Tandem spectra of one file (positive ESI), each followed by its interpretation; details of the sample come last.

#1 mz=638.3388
• 453.1251 → 0.041
• 509.1886 → 0.167
• 565.2501 → 0.199 (C29H43O7P2+ (loss of C4H11N))
• 621.3132 → 1.000 (C33H51O7P2+ (loss of NH3))
• 638.3383 → 0.201 (C33H54NO7P2+ (precursor))
Annotation?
Tentative composition C33H54NO7P2+. Estimated probability 0.59. Retention 295 s.
Chance of each structure for C33H50O7P2 [M+NH4]+: CC(C)(C)c1ccc(OP2OCC3(CO2)COP(=O)(Oc2ccc(C(C)(C)C)cc2C(C)(C)C)OC3)c(C(C)(C)C)c1, p=0.39; none of these, p=0.61

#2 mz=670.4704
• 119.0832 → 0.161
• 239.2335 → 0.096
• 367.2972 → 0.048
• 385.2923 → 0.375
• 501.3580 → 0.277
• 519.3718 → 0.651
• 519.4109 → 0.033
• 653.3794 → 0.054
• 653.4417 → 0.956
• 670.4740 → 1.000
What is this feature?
Losses from the precursor: NH3 to 653.4417. Candidate ion formulas, none certain: C35H69NNaO7S+ 0.21. Retention 306 s.

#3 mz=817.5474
• 217.1571 → 0.064
• 219.1733 → 0.404 (C15H23O+)
• 260.1635 → 0.026 (C16H22NO2+)
• 346.1775 → 0.098
• 526.2886 → 0.020 (C29H40N3O6+)
• 564.3449 → 0.303 (C33H46N3O5+)
• 576.2643 → 0.025
• 632.3264 → 0.091
• 632.3577 → 0.032 (C38H50NO7+)
• 688.3954 → 0.128 (C40H54N3O7+)
• 744.4603 → 0.081 (C44H62N3O7+ (loss of C4H11N))
• 757.4849 → 0.017 (C45H65N4O6+ (loss of C3H8O))
• 759.5658 → 0.056
• 772.5155 → 0.019
• 782.5082 → 0.106 (C48H68N3O6+ (loss of H2O + NH3))
• 782.5460 → 0.038
• 817.5427 → 1.000 (C48H73N4O7+ (precursor))
Best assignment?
Ion C48H73N4O7+, likely [M+NH4]+ of C48H69N3O7; structure open. Class: Benzene and substituted derivatives. Estimated probability 0.73. Retention 318 s.
Chance of each structure for C48H69N3O7 [M+NH4]+: CC(C)(C)c1cc(Cn2c(=O)n(Cc3cc(C(C)(C)C)c(O)c(C(C)(C)C)c3)c(=O)n(C(O)c3cc(C(C)(C)C)c(O)c(C(C)(C)C)c3)c2=O)cc(C(C)(C)C)c1O (in silico), p=0.12; CC(C)(C)c1cc(Cn2c(=O)n(Cc3cc(C(C)(C)C)c(O)c(C(C)(C)C)c3)c(=O)n(Cc3cc(C(C)(C)C)c(O)c(C(C)(C)CO)c3)c2=O)cc(C(C)(C)C)c1O (in silico), p=0.04; none of these, p=0.84

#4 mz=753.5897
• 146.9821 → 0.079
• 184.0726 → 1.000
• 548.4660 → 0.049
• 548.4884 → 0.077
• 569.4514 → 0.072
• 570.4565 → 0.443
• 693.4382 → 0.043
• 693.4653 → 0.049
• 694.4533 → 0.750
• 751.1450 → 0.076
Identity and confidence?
Ion C43H82N2O6P+, likely [M+H]+ of C43H81N2O6P; structure open. Retention 338 s.

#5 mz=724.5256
• 337.2774 → 0.182 (C24H35N+•)
• 388.2635 → 0.100 (C27H34NO+)
• 460.2769 → 0.015
• 575.5024 → 0.012
• 583.5103 → 0.396 (C39H67O3+)
• 724.5259 → 1.000 (C41H75NO7P+ (precursor))
What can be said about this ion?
Tentatively the lipid PE O-36:5 (C41H74NO7P, [M+H]+). Estimated probability 0.59. Retention 381 s.

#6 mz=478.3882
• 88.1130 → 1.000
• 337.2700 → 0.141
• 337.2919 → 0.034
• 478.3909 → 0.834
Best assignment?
Tentative composition C29H52NO4+. This scan alone may not settle the call. Retention 437 s.

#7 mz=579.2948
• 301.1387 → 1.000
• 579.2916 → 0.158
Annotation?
Tentative composition C32H44NaO8+. This scan alone may not settle the call. Retention 468 s.

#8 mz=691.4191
• 301.1404 → 0.319 (C16H22NaO4+)
• 413.2664 → 1.000
• 691.4197 → 0.397 (C40H60NaO8+ (precursor))
What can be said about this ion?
Tentative composition C40H60NaO8+. Estimated probability 0.75. Retention 509 s.

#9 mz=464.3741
• 74.0966 → 0.775 (C4H12N+)
• 447.1182 → 0.208
• 464.3753 → 1.000 (C28H50NO4+ (precursor))
Which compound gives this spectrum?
Tentative composition C28H50NO4+. Estimated probability 0.82. Retention 516 s.

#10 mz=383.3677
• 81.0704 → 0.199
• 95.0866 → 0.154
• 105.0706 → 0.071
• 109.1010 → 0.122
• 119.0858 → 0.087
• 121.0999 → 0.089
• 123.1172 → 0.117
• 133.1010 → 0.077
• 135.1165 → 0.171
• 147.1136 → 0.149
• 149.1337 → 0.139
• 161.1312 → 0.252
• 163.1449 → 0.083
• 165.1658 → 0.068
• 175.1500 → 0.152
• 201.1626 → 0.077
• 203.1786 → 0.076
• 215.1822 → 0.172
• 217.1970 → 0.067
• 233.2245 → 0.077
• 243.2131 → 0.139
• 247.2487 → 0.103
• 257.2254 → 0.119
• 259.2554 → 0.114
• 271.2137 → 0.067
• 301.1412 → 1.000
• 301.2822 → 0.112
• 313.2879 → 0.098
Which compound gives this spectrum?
Low-mass fragments fit 135.1165 C10H15+, 133.1010 C10H13+, 123.1172 C9H15+, 119.0858 C9H11+, 109.1010 C8H13+, 105.0706 C8H9+, 81.0704 C6H9+. Retention 649 s.

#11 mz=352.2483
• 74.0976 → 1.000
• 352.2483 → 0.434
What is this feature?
Ion formula C20H34NO4+; adduct and structure open. This scan alone may not settle the call. Retention 660 s.

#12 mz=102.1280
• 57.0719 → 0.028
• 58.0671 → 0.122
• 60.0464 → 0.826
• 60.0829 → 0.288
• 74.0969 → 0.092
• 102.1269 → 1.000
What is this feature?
Ion C6H16N+, likely [M+H]+ of C6H15N; structure open. Some main peaks are unassigned, so the spectrum may be mixed. Retention 686 s.

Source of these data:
Source: Homo sapiens
Sample metadata: method: reversed-phase LC-MS QTOF positive mode; material: plasma; neuropathy: Neuropathy; clinical group: Pre-diabetic
Data set: Metabolomics Workbench ST000744 - GNPS - Metabolomics of intensive weight management clinic (IWMC) weight loss
